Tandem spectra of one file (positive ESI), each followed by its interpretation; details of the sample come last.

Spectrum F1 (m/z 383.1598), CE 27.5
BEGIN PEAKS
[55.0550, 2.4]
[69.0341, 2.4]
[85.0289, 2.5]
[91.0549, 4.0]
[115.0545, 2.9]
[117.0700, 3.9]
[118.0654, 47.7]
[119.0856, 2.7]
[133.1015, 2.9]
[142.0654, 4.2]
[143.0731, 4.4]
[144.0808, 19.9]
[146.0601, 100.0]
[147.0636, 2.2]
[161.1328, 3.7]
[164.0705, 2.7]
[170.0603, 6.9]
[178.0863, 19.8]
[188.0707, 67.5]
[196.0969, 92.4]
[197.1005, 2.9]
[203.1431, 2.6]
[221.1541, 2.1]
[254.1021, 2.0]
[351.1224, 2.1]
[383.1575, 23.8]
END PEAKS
Likely formula C21H22N2O5 ([M+H]+, ion C21H23N2O5+).
Peak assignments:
- 383.1575: C21H23N2O5+ precursor
- 196.0969: C10H14NO3+
- 188.0707: C11H10NO2+
- 178.0863: C10H12NO2+
- 170.0603: C11H8NO+
- 146.0601: C9H8NO+
- 144.0808: C10H10N+
- 142.0654: C10H8N+
- 118.0654: C8H8N+
- 91.0549: C7H7+
Possible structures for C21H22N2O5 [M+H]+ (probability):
- CC1OC=C(C(=O)O)C2CC3c4[nH]c5ccccc5c4CC(C(=O)O)N3CC12 (0.20)
- other (0.80)

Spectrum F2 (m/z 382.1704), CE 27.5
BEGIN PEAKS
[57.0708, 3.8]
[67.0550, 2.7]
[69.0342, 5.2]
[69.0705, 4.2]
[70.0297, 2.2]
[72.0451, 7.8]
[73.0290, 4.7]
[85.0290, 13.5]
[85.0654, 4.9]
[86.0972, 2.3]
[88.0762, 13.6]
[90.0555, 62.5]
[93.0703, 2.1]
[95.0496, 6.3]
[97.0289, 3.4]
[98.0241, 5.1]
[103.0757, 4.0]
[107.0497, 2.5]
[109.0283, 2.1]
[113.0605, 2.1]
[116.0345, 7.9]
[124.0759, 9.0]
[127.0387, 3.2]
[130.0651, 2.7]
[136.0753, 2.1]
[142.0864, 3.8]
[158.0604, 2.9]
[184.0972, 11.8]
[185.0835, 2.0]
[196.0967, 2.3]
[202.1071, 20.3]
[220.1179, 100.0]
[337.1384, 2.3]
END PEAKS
Tentatively CC(C)(COC1OC(CO)C(O)C(O)C1O)C(O)C(=O)NCCC(=O)O or a related isomer (C15H27NO10, [M+H]+).
Peak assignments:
- 220.1179: C9H18NO5+
- 202.1071: C9H16NO4+
- 184.0972: C9H14NO3+
- 124.0759: C7H10NO+
- 116.0345: C4H6NO3+
- 103.0757: C5H11O2+
- 98.0241: C4H4NO2+
- 95.0496: C6H7O+
- 90.0555: C3H8NO2+
- 88.0762: C4H10NO+
- 85.0654: C5H9O+
- 85.0290: C4H5O2+
- 73.0290: C3H5O2+
- 72.0451: C3H6NO+
- 69.0705: C5H9+
- 69.0342: C4H5O+
Possible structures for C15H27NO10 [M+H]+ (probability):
- CC(C)(COC1OC(CO)C(O)C(O)C1O)C(O)C(=O)NCCC(=O)O (0.22)
- other (0.78)

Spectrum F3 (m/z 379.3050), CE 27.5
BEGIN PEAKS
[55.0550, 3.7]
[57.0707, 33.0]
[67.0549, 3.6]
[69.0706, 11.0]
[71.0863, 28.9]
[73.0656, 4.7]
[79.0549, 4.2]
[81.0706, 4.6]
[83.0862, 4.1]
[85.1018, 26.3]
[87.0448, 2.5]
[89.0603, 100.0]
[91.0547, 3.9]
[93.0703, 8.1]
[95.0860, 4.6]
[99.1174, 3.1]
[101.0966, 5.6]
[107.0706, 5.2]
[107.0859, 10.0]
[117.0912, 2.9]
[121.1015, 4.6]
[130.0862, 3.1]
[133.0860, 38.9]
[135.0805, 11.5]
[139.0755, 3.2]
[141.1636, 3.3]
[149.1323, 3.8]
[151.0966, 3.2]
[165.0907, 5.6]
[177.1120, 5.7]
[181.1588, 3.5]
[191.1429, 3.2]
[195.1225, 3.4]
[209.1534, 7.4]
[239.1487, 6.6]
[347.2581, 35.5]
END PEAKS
Tentatively 2-[2-[2-[2-(2-decoxyethoxy)ethoxy]ethoxy]ethoxy]ethanol, CCCCCCCCCCOCCOCCOCCOCCOCCO or a related isomer (C20H42O6, [M+H]+). Class: Organooxygen compounds.
Peak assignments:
- 239.1487: C10H23O6+
- 177.1120: C8H17O4+
- 165.0907: C10H13O2+
- 135.0805: C9H11O+
- 133.0860: C6H13O3+
- 121.1015: C9H13+
- 107.0859: C8H11+
- 107.0706: C4H11O3+
- 101.0966: C6H13O+
- 95.0860: C7H11+
- 93.0703: C7H9+
- 89.0603: C4H9O2+
- 85.1018: C6H13+
- 83.0862: C6H11+
- 81.0706: C6H9+
- 79.0549: C6H7+
- 73.0656: C4H9O+
- 71.0863: C5H11+
- 69.0706: C5H9+
- 57.0707: C4H9+
Possible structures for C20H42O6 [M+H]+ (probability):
- 2-[2-[2-[2-(2-decoxyethoxy)ethoxy]ethoxy]ethoxy]ethanol, CCCCCCCCCCOCCOCCOCCOCCOCCO (0.59)
- CCCCCCC(C)CCOCCOCCOCCOCCOCCO (0.03)
- other (0.38)

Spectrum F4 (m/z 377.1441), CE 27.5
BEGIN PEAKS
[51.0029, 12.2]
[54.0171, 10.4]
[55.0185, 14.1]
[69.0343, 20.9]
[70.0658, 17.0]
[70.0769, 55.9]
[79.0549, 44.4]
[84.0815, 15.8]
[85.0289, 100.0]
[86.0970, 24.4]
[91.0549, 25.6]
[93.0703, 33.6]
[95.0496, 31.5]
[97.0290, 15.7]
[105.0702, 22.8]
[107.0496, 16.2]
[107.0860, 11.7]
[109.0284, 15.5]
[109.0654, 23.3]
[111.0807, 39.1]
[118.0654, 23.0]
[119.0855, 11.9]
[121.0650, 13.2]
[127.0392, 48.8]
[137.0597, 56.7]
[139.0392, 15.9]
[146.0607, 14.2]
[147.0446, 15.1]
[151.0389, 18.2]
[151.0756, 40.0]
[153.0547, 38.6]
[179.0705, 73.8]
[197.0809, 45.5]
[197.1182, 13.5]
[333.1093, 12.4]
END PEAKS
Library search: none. No formula scored well. Losses from the precursor: C6H12O6 to 197.0809. Fragments with one fitting formula: 153.0547 C8H9O3+, 151.0389 C8H7O3+, 139.0392 C7H7O3+, 127.0392 C6H7O3+, 121.0650 C8H9O+, 119.0855 C9H11+, 118.0654 C8H8N+, 111.0807 C7H11O+, 109.0654 C7H9O+, 109.0284 C6H5O2+, 107.0860 C8H11+, 107.0496 C7H7O+, 105.0702 C8H9+, 97.0290 C5H5O2+, 95.0496 C6H7O+, 93.0703 C7H9+, 91.0549 C7H7+, 86.0970 C5H12N+, 85.0289 C4H5O2+, 84.0815 C5H10N+.

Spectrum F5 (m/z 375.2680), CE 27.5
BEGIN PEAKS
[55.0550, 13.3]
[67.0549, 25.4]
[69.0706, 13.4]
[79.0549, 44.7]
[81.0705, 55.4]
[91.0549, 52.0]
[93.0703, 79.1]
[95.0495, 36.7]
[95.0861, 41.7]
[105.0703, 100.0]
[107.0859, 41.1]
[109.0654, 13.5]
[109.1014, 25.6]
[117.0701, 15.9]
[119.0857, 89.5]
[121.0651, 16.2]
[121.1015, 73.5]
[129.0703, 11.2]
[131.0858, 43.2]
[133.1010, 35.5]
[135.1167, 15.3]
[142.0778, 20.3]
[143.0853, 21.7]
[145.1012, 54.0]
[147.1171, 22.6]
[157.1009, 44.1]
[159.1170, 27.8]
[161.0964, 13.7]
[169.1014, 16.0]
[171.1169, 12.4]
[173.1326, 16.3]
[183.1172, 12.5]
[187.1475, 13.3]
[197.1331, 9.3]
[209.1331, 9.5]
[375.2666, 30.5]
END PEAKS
Ion formula probably C27H35O+.
Peak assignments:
- 375.2666: C27H35O+ precursor
- 209.1331: C16H17+
- 197.1331: C15H17+
- 183.1172: C14H15+
- 173.1326: C13H17+
- 171.1169: C13H15+
- 169.1014: C13H13+
- 161.0964: C11H13O+
- 159.1170: C12H15+
- 157.1009: C12H13+
- 147.1171: C11H15+
- 145.1012: C11H13+
- 143.0853: C11H11+
- 142.0778: C11H10+•
- 135.1167: C10H15+
- 133.1010: C10H13+
- 131.0858: C10H11+
- 129.0703: C10H9+
- 121.1015: C9H13+
- 121.0651: C8H9O+
- 119.0857: C9H11+
- 117.0701: C9H9+
- 109.1014: C8H13+
- 109.0654: C7H9O+
- 107.0859: C8H11+
- 105.0703: C8H9+
- 95.0861: C7H11+
- 95.0495: C6H7O+
- 93.0703: C7H9+
- 91.0549: C7H7+
- 81.0705: C6H9+
- 79.0549: C6H7+
- 69.0706: C5H9+
- 67.0549: C5H7+
- 55.0550: C4H7+
Possible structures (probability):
- 3-hydroxy-10'-apo-alpha-carotenal, CC(C=CC=O)=CC=CC=C(C)C=CC=C(C)C=CC1C(C)=CC(O)CC1(C)C as [M+H-H2O]+ (0.13)
- CC(C=CC=O)=CC=CC=C(C)C=CC=C(C)C=CC1C(C)=CC=CC1(C)C as [M+H]+ (in silico) (0.09)
- other (0.78)

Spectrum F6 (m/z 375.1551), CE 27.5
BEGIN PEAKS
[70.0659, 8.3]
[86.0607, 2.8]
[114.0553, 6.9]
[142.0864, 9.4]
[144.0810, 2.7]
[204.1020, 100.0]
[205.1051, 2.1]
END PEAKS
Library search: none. Ranked ion formulas (unconfirmed): C19H23N2O6+, score 0.89. Top candidate: [M+H]+ of C19H22N2O6. Under C19H23N2O6+: main product ions: 204.1020 C12H14NO2+, 142.0864 C7H12NO2+, 114.0553 C5H8NO2+, 70.0659 C4H8N+.

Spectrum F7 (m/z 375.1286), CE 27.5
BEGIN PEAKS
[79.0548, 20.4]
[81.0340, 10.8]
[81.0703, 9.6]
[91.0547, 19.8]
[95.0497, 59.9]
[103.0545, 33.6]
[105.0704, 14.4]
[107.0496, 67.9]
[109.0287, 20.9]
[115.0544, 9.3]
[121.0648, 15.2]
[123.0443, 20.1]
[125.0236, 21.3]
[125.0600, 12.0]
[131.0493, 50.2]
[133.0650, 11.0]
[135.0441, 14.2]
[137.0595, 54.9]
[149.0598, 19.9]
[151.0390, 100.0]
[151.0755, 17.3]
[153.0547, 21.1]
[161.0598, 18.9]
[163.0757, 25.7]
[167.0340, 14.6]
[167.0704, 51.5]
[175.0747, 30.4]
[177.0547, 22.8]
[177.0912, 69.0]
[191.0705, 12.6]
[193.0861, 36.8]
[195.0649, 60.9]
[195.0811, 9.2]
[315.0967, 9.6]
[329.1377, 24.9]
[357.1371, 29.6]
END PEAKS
Likely formula C16H22O10 ([M+H]+, ion C16H23O10+).
Peak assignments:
- 195.0811: C14H11O+
- 195.0649: C10H11O4+
- 193.0861: C11H13O3+
- 191.0705: C11H11O3+
- 177.0912: C11H13O2+
- 177.0547: C10H9O3+
- 167.0704: C9H11O3+
- 167.0340: C8H7O4+
- 163.0757: C10H11O2+
- 161.0598: C10H9O2+
- 153.0547: C8H9O3+
- 151.0755: C9H11O2+
- 151.0390: C8H7O3+
- 149.0598: C9H9O2+
- 137.0595: C8H9O2+
- 135.0441: C8H7O2+
- 133.0650: C9H9O+
- 131.0493: C9H7O+
- 125.0600: C7H9O2+
- 125.0236: C6H5O3+
- 123.0443: C7H7O2+
- 121.0648: C8H9O+
- 115.0544: C9H7+
- 109.0287: C6H5O2+
- 107.0496: C7H7O+
- 105.0704: C8H9+
- 103.0545: C8H7+
- 95.0497: C6H7O+
- 91.0547: C7H7+
- 81.0703: C6H9+
- 81.0340: C5H5O+
- 79.0548: C6H7+

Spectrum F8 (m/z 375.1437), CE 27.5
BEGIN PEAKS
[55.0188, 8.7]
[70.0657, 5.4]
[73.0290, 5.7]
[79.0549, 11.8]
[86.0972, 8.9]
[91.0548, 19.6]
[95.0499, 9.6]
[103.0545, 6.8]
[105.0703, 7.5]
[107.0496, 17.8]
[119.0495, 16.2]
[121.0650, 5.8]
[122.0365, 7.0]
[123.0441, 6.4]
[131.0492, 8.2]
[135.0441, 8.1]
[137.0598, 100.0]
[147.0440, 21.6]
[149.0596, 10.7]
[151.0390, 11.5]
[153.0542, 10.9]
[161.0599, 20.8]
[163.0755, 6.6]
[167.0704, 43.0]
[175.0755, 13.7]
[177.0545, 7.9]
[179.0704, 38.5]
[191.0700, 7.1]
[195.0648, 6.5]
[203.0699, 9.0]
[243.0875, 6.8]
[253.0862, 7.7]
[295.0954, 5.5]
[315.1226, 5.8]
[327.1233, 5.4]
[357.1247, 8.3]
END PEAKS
Likely formula C20H22O7 ([M+H]+, ion C20H23O7+).
Peak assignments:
- 327.1233: C19H19O5+
- 315.1226: C18H19O5+
- 253.0862: C16H13O3+
- 243.0875: C11H15O6+
- 203.0699: C12H11O3+
- 195.0648: C10H11O4+
- 191.0700: C11H11O3+
- 179.0704: C10H11O3+
- 177.0545: C10H9O3+
- 175.0755: C11H11O2+
- 167.0704: C9H11O3+
- 163.0755: C10H11O2+
- 161.0599: C10H9O2+
- 153.0542: C8H9O3+
- 151.0390: C8H7O3+
- 149.0596: C9H9O2+
- 147.0440: C9H7O2+
- 137.0598: C8H9O2+
- 135.0441: C8H7O2+
- 131.0492: C9H7O+
- 123.0441: C7H7O2+
- 121.0650: C8H9O+
- 119.0495: C8H7O+
- 107.0496: C7H7O+
- 105.0703: C8H9+
- 103.0545: C8H7+
- 95.0499: C6H7O+
- 91.0548: C7H7+
- 79.0549: C6H7+
- 73.0290: C3H5O2+
- 55.0188: C3H3O+

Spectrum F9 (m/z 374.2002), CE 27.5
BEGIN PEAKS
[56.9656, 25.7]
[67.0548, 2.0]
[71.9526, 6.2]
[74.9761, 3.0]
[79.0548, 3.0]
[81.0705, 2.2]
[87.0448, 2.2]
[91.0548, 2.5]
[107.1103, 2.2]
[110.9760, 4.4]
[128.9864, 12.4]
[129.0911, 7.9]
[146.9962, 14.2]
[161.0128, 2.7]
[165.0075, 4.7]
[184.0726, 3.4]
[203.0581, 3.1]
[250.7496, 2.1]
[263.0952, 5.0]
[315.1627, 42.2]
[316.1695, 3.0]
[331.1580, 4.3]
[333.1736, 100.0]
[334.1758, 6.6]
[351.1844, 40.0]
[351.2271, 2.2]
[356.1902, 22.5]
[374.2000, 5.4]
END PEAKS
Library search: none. No formula scored well. Losses from the precursor: H2O to 356.1902. Fragments with one fitting formula: 129.0911 C7H13O2+.

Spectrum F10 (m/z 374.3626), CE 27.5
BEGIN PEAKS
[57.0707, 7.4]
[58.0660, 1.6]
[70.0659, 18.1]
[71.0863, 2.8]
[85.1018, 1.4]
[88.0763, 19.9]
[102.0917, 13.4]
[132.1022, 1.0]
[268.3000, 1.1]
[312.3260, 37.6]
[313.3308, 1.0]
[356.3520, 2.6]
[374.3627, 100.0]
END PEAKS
Tentatively 2-[hexadecyl-[2-(2-hydroxyethoxy)ethyl]amino]ethanol, CCCCCCCCCCCCCCCCN(CCO)CCOCCO or a related isomer (C22H47NO3, [M+H]+).
Peak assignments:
- 374.3627: C22H48NO3+ precursor
- 356.3520: C22H46NO2+
- 312.3260: C20H42NO+
- 102.0917: C5H12NO+
- 88.0763: C4H10NO+
- 71.0863: C5H11+
- 70.0659: C4H8N+
- 58.0660: C3H8N+
- 57.0707: C4H9+
Possible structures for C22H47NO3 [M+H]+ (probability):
- 2-[hexadecyl-[2-(2-hydroxyethoxy)ethyl]amino]ethanol, CCCCCCCCCCCCCCCCN(CCO)CCOCCO (0.61)
- other (0.39)

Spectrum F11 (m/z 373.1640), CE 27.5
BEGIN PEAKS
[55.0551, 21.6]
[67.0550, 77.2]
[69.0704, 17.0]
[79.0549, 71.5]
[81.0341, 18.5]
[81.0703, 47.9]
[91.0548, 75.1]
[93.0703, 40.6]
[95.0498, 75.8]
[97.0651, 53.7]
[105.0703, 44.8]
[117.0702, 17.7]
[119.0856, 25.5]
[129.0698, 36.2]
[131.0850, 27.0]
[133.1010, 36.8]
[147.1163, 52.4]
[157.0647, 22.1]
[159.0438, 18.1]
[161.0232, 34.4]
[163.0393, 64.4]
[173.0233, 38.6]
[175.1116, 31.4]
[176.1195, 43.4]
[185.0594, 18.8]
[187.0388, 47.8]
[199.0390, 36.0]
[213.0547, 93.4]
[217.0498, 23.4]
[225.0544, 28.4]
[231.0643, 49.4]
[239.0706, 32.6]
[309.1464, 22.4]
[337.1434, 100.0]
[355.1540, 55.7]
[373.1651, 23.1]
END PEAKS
Ion formula probably C21H25O6+.
Peak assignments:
- 373.1651: C21H25O6+ precursor
- 355.1540: C21H23O5+
- 337.1434: C21H21O4+
- 239.0706: C15H11O3+
- 225.0544: C14H9O3+
- 217.0498: C12H9O4+
- 213.0547: C13H9O3+
- 199.0390: C12H7O3+
- 187.0388: C11H7O3+
- 185.0594: C12H9O2+
- 176.1195: C12H16O+•
- 175.1116: C12H15O+
- 163.0393: C9H7O3+
- 161.0232: C9H5O3+
- 159.0438: C10H7O2+
- 157.0647: C11H9O+
- 147.1163: C11H15+
- 133.1010: C10H13+
- 131.0850: C10H11+
- 129.0698: C10H9+
- 119.0856: C9H11+
- 117.0702: C9H9+
- 105.0703: C8H9+
- 97.0651: C6H9O+
- 95.0498: C6H7O+
- 93.0703: C7H9+
- 91.0548: C7H7+
- 81.0703: C6H9+
- 81.0341: C5H5O+
- 79.0549: C6H7+
- 69.0704: C5H9+
- 67.0550: C5H7+
- 55.0551: C4H7+

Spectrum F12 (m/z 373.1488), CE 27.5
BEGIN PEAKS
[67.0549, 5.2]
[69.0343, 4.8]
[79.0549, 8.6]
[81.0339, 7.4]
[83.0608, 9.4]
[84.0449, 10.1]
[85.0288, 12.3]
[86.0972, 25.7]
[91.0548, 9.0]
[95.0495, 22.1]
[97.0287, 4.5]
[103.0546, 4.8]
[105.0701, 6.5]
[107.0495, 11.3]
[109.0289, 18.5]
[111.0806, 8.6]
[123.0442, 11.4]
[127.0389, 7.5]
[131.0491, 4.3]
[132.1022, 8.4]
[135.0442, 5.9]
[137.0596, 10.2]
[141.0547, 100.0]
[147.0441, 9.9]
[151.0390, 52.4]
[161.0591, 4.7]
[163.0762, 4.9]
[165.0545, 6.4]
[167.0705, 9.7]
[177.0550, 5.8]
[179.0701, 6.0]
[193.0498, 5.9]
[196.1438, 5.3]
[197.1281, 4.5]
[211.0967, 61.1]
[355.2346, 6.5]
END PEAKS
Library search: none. No formula scored well. Losses from the precursor: C6H10O5 to 211.0967. Fragments with one fitting formula: 141.0547 C7H9O3+, 132.1022 C6H14NO2+, 127.0389 C6H7O3+, 123.0442 C7H7O2+, 111.0806 C7H11O+, 109.0289 C6H5O2+, 107.0495 C7H7O+, 105.0701 C8H9+, 95.0495 C6H7O+, 91.0548 C7H7+, 85.0288 C4H5O2+, 84.0449 C4H6NO+, 83.0608 C4H7N2+, 81.0339 C5H5O+, 79.0549 C6H7+.

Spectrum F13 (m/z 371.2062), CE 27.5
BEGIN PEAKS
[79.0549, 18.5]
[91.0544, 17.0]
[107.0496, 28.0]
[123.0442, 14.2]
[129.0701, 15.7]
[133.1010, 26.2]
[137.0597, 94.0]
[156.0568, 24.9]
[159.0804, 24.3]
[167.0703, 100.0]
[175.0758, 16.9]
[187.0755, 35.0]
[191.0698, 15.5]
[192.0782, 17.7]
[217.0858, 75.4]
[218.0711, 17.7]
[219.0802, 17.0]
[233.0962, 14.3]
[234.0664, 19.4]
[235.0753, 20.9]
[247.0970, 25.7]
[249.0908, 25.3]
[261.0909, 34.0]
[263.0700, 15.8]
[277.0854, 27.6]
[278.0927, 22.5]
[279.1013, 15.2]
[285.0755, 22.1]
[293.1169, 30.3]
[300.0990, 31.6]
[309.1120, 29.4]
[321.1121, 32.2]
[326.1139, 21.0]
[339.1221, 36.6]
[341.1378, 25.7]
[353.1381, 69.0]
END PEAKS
Ion formula probably C19H31O7+. Some main peaks are unassigned, so the spectrum may be mixed.

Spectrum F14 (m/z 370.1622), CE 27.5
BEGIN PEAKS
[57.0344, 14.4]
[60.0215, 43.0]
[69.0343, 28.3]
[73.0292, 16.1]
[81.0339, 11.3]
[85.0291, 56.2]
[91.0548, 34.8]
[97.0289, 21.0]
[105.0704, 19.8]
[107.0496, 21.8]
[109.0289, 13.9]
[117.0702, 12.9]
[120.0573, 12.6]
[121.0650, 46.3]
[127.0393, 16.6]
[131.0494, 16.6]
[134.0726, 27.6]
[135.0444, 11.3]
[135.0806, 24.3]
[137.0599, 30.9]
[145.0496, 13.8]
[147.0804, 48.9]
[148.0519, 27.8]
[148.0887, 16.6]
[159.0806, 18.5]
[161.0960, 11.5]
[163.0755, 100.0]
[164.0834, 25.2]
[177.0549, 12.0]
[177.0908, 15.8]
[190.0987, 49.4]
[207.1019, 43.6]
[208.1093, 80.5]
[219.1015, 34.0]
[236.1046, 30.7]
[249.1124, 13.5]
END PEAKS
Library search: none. Ranked ion formulas (unconfirmed): C19H25NNaO5+, score 0.12. Losses from the precursor: C6H10O5 to 208.1093, C6H12O6 to 190.0987. Fragments with one fitting formula: 161.0960 C11H13O+, 147.0804 C10H11O+, 145.0496 C6H9O4+, 137.0599 C8H9O2+, 135.0806 C9H11O+, 127.0393 C6H7O3+, 121.0650 C8H9O+, 117.0702 C9H9+, 109.0289 C6H5O2+, 107.0496 C7H7O+, 105.0704 C8H9+, 97.0289 C5H5O2+, 91.0548 C7H7+, 85.0291 C4H5O2+, 81.0339 C5H5O+.

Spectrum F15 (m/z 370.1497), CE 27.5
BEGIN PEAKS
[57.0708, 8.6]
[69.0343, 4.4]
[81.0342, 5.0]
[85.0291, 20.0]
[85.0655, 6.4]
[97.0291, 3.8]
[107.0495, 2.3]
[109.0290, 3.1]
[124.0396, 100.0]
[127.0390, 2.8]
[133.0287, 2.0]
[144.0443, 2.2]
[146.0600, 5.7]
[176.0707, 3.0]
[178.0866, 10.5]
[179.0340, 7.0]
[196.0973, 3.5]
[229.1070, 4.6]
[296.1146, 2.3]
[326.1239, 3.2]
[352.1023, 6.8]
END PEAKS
Likely formula C17H23NO8 ([M+H]+, ion C17H24NO8+).
Peak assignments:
- 229.1070: C11H17O5+
- 179.0340: C9H7O4+
- 178.0866: C10H12NO2+
- 146.0600: C9H8NO+
- 124.0396: C6H6NO2+
- 85.0655: C5H9O+
- 85.0291: C4H5O2+
- 81.0342: C5H5O+
- 69.0343: C4H5O+
- 57.0708: C4H9+

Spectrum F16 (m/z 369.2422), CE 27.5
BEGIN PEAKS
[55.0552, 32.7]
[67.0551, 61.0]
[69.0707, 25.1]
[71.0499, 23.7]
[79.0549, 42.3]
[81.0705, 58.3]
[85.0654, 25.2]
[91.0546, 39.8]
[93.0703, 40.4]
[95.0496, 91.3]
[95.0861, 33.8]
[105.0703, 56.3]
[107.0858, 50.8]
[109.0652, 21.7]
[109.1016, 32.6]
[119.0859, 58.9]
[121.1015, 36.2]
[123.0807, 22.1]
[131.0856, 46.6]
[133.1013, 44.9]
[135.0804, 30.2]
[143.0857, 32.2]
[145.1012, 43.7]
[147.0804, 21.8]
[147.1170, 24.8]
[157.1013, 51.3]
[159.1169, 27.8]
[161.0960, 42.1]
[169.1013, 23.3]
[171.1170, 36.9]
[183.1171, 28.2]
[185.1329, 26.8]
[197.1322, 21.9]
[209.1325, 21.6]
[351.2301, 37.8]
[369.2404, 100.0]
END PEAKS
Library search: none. No formula scored well. Fragments with one fitting formula: 171.1170 C13H15+, 169.1013 C13H13+, 161.0960 C11H13O+, 159.1169 C12H15+, 157.1013 C12H13+, 147.1170 C11H15+, 147.0804 C10H11O+, 145.1012 C11H13+, 143.0857 C11H11+, 135.0804 C9H11O+, 133.1013 C10H13+, 131.0856 C10H11+, 123.0807 C8H11O+, 121.1015 C9H13+, 119.0859 C9H11+, 109.1016 C8H13+, 109.0652 C7H9O+, 107.0858 C8H11+, 105.0703 C8H9+, 95.0861 C7H11+, 95.0496 C6H7O+, 93.0703 C7H9+, 91.0546 C7H7+, 85.0654 C5H9O+, 81.0705 C6H9+, 79.0549 C6H7+.

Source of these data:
Source given for the study: Lonicera japonica
MS platform: Q Exactive
Title: Reference metabolome of Lonicera japonica, several tissues, redundant spectra removed
